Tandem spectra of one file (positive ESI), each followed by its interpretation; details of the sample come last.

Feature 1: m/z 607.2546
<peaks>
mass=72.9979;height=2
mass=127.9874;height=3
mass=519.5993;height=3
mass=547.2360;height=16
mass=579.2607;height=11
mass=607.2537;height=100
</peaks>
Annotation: No annotation. Elutes at 19.4 min.

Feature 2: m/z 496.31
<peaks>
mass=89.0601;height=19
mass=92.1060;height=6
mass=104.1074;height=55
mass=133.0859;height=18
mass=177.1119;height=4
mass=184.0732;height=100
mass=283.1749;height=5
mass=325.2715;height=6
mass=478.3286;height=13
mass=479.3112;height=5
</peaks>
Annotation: Low-mass fragments fit 104.1074 C5H14NO+, 89.0601 C4H9O2+. Elutes at 19.4 min.

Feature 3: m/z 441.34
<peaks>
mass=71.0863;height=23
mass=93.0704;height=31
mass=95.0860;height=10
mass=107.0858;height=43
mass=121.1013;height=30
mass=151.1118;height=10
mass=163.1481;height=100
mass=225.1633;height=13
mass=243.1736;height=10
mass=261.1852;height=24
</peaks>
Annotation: Low-mass fragments fit 163.1481 C12H19+, 121.1013 C9H13+, 107.0858 C8H11+, 95.0860 C7H11+, 93.0704 C7H9+, 71.0863 C5H11+. Elutes at 19.4 min.

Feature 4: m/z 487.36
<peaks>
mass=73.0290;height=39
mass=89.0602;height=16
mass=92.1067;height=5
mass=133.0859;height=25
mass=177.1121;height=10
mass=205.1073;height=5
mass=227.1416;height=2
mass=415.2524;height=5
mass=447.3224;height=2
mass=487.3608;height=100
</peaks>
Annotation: Low-mass fragments fit 89.0602 C4H9O2+, 73.0290 C3H5O2+. Elutes at 19.4 min.

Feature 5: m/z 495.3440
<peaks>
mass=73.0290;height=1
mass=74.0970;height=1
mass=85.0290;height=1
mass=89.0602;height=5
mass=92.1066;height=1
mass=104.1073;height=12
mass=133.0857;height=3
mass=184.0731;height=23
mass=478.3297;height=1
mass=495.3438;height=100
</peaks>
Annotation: Low-mass fragments fit 104.1073 C5H14NO+, 89.0602 C4H9O2+. Elutes at 19.4 min.

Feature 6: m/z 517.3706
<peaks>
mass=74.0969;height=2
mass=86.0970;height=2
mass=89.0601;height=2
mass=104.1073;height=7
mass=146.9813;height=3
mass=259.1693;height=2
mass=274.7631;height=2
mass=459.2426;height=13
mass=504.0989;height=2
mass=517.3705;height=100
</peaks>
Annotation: Low-mass fragments fit 104.1073 C5H14NO+, 89.0601 C4H9O2+, 86.0970 C5H12N+, 74.0969 C4H12N+. Elutes at 19.4 min.

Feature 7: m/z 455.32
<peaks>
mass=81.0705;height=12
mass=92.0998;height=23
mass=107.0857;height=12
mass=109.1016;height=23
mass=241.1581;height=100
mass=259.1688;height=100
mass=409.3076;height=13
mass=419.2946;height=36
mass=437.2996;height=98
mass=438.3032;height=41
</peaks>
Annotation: Low-mass fragments fit 109.1016 C8H13+, 107.0857 C8H11+, 81.0705 C6H9+. Elutes at 19.4 min.

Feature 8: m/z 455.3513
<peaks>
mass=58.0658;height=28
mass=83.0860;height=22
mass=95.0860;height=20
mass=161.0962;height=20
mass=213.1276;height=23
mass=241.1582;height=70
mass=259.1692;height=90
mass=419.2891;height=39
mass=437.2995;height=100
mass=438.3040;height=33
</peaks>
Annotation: Low-mass fragments fit 95.0860 C7H11+, 83.0860 C6H11+, 58.0658 C3H8N+. Elutes at 19.4 min.

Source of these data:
Sample origin: Theonella swinhoei
MS platform: Q Exactive
Preparation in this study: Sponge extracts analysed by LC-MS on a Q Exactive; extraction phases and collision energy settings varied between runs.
Data set: Theonella swinhoei (white chemotype)
